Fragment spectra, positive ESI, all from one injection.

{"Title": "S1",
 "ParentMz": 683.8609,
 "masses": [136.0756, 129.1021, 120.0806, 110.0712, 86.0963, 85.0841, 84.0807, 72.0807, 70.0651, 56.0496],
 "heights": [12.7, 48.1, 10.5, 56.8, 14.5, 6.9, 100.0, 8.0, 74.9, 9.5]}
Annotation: Small ions: 136.0756 C8H10NO+, 129.1021 C6H13N2O+, 120.0806 C8H10N+, 110.0712 C5H8N3+, 86.0963 C5H12N+, 84.0807 C5H10N+, 72.0807 C4H10N+, 70.0651 C4H8N+, 56.0496 C3H6N+. Possible markers: 110.0712 (histidine immonium), 84.0807 (lysine or pipecolate immonium), 70.0651 (proline immonium). It comes off at 230 s.

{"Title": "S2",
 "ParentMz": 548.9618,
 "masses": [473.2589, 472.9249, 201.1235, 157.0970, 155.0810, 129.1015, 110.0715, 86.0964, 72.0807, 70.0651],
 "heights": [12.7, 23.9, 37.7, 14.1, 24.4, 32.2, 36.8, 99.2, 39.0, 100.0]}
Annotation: Small ions: 157.0970 C7H13N2O2+, 155.0810 C7H11N2O2+, 110.0715 C5H8N3+, 86.0964 C5H12N+, 72.0807 C4H10N+, 70.0651 C4H8N+. Possible markers: 110.0715 (histidine immonium), 86.0964 (leucine or isoleucine immonium), 70.0651 (proline immonium). It comes off at 258 s.

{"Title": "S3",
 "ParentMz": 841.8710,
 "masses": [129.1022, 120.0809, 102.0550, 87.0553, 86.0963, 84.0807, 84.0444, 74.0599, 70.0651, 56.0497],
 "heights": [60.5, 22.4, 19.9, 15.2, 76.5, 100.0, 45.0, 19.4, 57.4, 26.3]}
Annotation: Small ions: 129.1022 C6H13N2O+, 120.0809 C8H10N+, 102.0550 C4H8NO2+, 87.0553 C3H7N2O+, 86.0963 C5H12N+, 84.0807 C5H10N+, 84.0444 C4H6NO+, 74.0599 C3H8NO+, 70.0651 C4H8N+, 56.0497 C3H6N+. Possible markers: 120.0809 (phenylalanine immonium), 86.0963 (leucine or isoleucine immonium), 84.0807 (lysine or pipecolate immonium). It comes off at 274 s.

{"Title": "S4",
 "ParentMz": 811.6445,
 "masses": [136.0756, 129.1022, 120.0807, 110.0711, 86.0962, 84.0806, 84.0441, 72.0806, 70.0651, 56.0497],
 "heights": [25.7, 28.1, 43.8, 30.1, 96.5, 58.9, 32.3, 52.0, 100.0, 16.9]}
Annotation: Small ions: 136.0756 C8H10NO+, 129.1022 C6H13N2O+, 120.0807 C8H10N+, 110.0711 C5H8N3+, 86.0962 C5H12N+, 84.0806 C5H10N+, 84.0441 C4H6NO+, 72.0806 C4H10N+, 70.0651 C4H8N+, 56.0497 C3H6N+. Possible markers: 136.0756 (tyrosine immonium), 120.0807 (phenylalanine immonium), 110.0711 (histidine immonium). It comes off at 302 s.

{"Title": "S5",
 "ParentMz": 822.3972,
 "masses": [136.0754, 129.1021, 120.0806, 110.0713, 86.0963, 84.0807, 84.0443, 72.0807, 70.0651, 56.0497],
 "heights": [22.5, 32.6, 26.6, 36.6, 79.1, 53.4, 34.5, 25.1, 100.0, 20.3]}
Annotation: Small ions: 136.0754 C8H10NO+, 129.1021 C6H13N2O+, 120.0806 C8H10N+, 110.0713 C5H8N3+, 86.0963 C5H12N+, 84.0807 C5H10N+, 84.0443 C4H6NO+, 72.0807 C4H10N+, 70.0651 C4H8N+, 56.0497 C3H6N+. Possible markers: 136.0754 (tyrosine immonium), 120.0806 (phenylalanine immonium), 110.0713 (histidine immonium). It comes off at 304 s.

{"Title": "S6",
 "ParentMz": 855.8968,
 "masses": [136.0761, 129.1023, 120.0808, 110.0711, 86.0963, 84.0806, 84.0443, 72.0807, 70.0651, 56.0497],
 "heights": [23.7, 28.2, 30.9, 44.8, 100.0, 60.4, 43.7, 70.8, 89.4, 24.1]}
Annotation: Small ions: 136.0761 C8H10NO+, 129.1023 C6H13N2O+, 120.0808 C8H10N+, 110.0711 C5H8N3+, 86.0963 C5H12N+, 84.0806 C5H10N+, 84.0443 C4H6NO+, 72.0807 C4H10N+, 70.0651 C4H8N+, 56.0497 C3H6N+. Possible markers: 136.0761 (tyrosine immonium), 120.0808 (phenylalanine immonium), 110.0711 (histidine immonium). It comes off at 306 s.

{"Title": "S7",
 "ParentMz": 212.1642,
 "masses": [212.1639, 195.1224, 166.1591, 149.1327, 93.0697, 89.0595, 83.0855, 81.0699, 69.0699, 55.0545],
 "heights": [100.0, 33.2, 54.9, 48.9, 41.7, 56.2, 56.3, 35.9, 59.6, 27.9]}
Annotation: The ion is C12H22NO2+. A better scan would help confirm this. It comes off at 308 s.
Peaks: 212.1639: precursor; 166.1591: C11H20N+ (CH2O2 lost); 149.1327: C11H17+ (CH5NO2 lost); 93.0697: C7H9+; 83.0855: C6H11+; 81.0699: C6H9+; 69.0699: C5H9+; 55.0545: C4H7+

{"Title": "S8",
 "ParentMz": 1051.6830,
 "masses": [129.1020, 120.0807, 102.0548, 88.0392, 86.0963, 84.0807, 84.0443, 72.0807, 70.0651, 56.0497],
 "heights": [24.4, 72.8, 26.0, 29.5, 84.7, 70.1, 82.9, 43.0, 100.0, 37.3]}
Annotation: Small ions: 129.1020 C6H13N2O+, 120.0807 C8H10N+, 102.0548 C4H8NO2+, 88.0392 C3H6NO2+, 86.0963 C5H12N+, 84.0807 C5H10N+, 84.0443 C4H6NO+, 72.0807 C4H10N+, 70.0651 C4H8N+, 56.0497 C3H6N+. Possible markers: 120.0807 (phenylalanine immonium), 86.0963 (leucine or isoleucine immonium), 84.0807 (lysine or pipecolate immonium). It comes off at 309 s.

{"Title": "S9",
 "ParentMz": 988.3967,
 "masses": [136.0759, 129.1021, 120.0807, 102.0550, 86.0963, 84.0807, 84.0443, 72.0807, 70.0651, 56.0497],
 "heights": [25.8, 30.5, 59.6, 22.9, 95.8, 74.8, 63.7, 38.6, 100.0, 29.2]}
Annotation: Small ions: 136.0759 C8H10NO+, 129.1021 C6H13N2O+, 120.0807 C8H10N+, 102.0550 C4H8NO2+, 86.0963 C5H12N+, 84.0807 C5H10N+, 84.0443 C4H6NO+, 72.0807 C4H10N+, 70.0651 C4H8N+, 56.0497 C3H6N+. Possible markers: 136.0759 (tyrosine immonium), 120.0807 (phenylalanine immonium), 86.0963 (leucine or isoleucine immonium). It comes off at 310 s.

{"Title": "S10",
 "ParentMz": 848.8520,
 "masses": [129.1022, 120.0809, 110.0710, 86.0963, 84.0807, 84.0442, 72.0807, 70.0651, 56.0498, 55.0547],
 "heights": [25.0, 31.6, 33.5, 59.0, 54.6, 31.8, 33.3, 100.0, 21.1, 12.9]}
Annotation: Small ions: 129.1022 C6H13N2O+, 120.0809 C8H10N+, 110.0710 C5H8N3+, 86.0963 C5H12N+, 84.0807 C5H10N+, 84.0442 C4H6NO+, 72.0807 C4H10N+, 70.0651 C4H8N+, 56.0498 C3H6N+, 55.0547 C4H7+. Possible markers: 120.0809 (phenylalanine immonium), 110.0710 (histidine immonium), 86.0963 (leucine or isoleucine immonium). It comes off at 316 s.

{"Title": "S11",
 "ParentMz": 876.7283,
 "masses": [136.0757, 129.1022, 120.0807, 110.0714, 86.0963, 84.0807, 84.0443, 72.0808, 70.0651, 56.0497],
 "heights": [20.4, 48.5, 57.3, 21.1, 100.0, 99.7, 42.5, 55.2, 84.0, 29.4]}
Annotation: Small ions: 136.0757 C8H10NO+, 129.1022 C6H13N2O+, 120.0807 C8H10N+, 110.0714 C5H8N3+, 86.0963 C5H12N+, 84.0807 C5H10N+, 84.0443 C4H6NO+, 72.0808 C4H10N+, 70.0651 C4H8N+, 56.0497 C3H6N+. Possible markers: 136.0757 (tyrosine immonium), 120.0807 (phenylalanine immonium), 110.0714 (histidine immonium). It comes off at 318 s.

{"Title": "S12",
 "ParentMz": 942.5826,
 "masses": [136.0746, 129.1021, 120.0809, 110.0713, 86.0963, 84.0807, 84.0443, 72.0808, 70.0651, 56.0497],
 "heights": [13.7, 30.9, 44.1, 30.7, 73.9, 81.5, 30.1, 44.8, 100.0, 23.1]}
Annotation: Small ions: 129.1021 C6H13N2O+, 120.0809 C8H10N+, 110.0713 C5H8N3+, 86.0963 C5H12N+, 84.0807 C5H10N+, 84.0443 C4H6NO+, 72.0808 C4H10N+, 70.0651 C4H8N+, 56.0497 C3H6N+. Possible markers: 120.0809 (phenylalanine immonium), 110.0713 (histidine immonium), 86.0963 (leucine or isoleucine immonium). It comes off at 321 s.

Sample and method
Source: Mus musculus
MS platform: Q Exactive
Study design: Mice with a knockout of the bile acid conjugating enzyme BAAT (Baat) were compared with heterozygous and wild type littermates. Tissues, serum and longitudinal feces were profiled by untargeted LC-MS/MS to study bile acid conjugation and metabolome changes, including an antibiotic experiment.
Run details: genotype: Baat knockout; extract: 70% methanol; material: ileum
Project: BAAT knockout mouse metabolome
Repository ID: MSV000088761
